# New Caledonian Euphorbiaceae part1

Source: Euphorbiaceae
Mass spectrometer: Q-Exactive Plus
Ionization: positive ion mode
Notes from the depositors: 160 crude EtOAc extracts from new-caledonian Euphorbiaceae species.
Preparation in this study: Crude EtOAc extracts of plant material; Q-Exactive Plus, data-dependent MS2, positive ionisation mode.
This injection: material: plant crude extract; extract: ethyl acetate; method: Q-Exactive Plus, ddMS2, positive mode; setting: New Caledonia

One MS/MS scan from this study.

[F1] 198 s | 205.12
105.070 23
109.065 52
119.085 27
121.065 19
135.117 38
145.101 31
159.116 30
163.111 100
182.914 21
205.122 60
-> By mass alone: 109.065 C7H9O+. No formula scored well. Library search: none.
